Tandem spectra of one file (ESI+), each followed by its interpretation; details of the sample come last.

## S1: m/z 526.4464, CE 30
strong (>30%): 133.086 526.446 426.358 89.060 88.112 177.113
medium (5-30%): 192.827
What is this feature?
Best ion formula, uncertain: C31H60NO5+. This spectrum alone may not be enough to confirm it. The spectrum may be mixed. RT 288 s.

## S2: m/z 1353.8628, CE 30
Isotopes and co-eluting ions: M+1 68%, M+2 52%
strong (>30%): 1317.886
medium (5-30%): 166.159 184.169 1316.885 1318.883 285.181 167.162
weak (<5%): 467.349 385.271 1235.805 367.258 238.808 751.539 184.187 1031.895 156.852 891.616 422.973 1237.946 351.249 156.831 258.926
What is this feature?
Precursor loses HCl to 1317.886. By mass alone: 166.159 C11H20N+. RT 291 s.

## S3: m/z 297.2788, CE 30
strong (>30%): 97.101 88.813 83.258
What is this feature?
The ion is C19H37O2+. A better scan would help confirm this. The spectrum may be mixed. RT 294 s.

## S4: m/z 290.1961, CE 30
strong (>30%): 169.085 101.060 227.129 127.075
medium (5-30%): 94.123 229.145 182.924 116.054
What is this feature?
Best ion formula, uncertain: C14H28NO5+. A better scan would help confirm this. The spectrum may be mixed. RT 285 s.

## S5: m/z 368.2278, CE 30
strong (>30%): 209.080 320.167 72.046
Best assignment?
Best ion formula, uncertain: C16H34NO8+. Another ion of the same compound would help confirm this. The spectrum may be mixed. RT 294 s.

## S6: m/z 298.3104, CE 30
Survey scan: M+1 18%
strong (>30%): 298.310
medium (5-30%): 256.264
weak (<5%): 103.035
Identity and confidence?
The ion is C19H40NO+. A better scan would help confirm this. RT 288 s.

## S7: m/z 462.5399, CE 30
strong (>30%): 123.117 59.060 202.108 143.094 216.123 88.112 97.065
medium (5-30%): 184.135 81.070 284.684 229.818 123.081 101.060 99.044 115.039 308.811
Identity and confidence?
By mass alone: 123.117 C9H15+, 97.065 C6H9O+, 88.112 C5H14N+, 81.070 C6H9+, 59.060 C2H7N2+. The spectrum may be mixed. RT 290 s.

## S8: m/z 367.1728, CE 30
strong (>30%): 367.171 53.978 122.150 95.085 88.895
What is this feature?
The ion is C17H28NaO7+. Another ion of the same compound would help confirm this. The spectrum may be mixed. RT 294 s.

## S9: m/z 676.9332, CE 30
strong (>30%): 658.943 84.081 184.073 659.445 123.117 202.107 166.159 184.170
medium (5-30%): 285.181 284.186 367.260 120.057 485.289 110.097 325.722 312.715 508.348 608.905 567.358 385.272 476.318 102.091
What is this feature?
By mass alone: 166.159 C11H20N+, 123.117 C9H15+, 110.097 C7H12N+, 102.091 C5H12NO+, 84.081 C5H10N+. The spectrum may be mixed. RT 287 s.

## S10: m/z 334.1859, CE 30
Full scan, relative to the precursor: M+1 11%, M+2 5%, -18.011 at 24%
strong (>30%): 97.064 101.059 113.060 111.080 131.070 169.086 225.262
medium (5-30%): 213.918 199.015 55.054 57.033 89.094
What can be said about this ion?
The ion is C15H28NO7+. A better scan would help confirm this. RT 289 s.

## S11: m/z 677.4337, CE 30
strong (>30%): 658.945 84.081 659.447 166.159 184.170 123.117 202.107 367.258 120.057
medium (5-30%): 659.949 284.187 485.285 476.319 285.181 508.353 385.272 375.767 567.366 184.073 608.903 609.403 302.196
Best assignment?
By mass alone: 166.159 C11H20N+, 123.117 C9H15+, 84.081 C5H10N+. The spectrum may be mixed. RT 289 s.

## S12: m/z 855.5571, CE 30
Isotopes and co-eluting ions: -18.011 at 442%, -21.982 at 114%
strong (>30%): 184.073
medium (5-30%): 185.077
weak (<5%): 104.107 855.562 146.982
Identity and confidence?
Best ion formula, uncertain: C46H81NO11P+. The selected precursor is its M+1 isotope peak. RT 289 s.

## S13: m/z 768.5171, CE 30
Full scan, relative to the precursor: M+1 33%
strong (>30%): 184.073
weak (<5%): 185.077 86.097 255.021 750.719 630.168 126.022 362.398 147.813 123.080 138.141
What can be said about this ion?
Likely the lipid PC 34:5;O (C42H74NO9P, [M+H]+). RT 283 s.

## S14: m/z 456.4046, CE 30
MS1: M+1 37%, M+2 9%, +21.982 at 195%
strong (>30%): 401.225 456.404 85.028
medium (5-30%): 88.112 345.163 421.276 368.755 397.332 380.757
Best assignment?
The ion is C27H54NO4+. A better scan would help confirm this. RT 284 s.

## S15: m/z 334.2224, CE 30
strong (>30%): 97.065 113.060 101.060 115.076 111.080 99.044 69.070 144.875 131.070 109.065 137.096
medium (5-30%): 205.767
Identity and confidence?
Fragments: 113.060 C6H9O2+, 101.060 C5H9O2+, 97.065 C6H9O+. Likely formula C16H28O6 ([M+NH4]+, ion C16H32NO6+). The spectrum may be mixed. RT 292 s.

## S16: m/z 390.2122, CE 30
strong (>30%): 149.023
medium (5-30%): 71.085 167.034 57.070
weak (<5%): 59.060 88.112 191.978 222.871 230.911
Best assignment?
By mass alone: 71.085 C5H11+, 57.070 C4H9+. The spectrum may be mixed. RT 294 s.

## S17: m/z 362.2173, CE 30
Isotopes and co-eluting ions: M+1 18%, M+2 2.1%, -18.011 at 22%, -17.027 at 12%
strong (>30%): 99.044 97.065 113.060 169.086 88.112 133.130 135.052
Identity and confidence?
Best ion formula, uncertain: C17H32NO7+. A better scan would help confirm this. RT 293 s.

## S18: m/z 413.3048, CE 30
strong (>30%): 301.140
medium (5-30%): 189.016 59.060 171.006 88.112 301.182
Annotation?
By mass alone: 88.112 C5H14N+, 59.060 C2H7N2+. The spectrum may be mixed. RT 297 s.

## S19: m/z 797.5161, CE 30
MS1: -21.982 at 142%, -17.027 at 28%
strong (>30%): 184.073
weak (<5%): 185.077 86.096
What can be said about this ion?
Tentatively the lipid PS 37:5 (C43H74NO10P, [M+H]+). The selected precursor is its M+1 isotope peak. RT 286 s.

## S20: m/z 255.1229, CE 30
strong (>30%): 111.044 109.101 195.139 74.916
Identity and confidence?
Best ion formula, uncertain: C13H19O5+. Another ion of the same compound would help confirm this. The spectrum may be mixed. RT 283 s.

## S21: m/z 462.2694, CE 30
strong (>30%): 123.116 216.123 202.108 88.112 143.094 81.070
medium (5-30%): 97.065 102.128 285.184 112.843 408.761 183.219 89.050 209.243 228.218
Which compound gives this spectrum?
By mass alone: 123.116 C9H15+, 102.128 C6H16N+, 97.065 C6H9O+, 88.112 C5H14N+, 81.070 C6H9+. The spectrum may be mixed. RT 288 s.

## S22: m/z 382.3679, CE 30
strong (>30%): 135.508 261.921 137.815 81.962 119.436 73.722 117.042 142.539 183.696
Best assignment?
Best ion formula, uncertain: C24H48NO2+. A better scan would help confirm this. Much of the strong signal is not assigned to this ion. The spectrum may be mixed. RT 283 s.

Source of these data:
MS platform: Thermo Orbitrap ID-X Tribrid
Sample metadata: run type: pooled QC; method: positive mode lipidomics, C18; chromatography: Reversed phase; Thermo Accucore Vanquish C18+ UHPLC (100 x 2.1mm, 1.5um); material: Worms
Project: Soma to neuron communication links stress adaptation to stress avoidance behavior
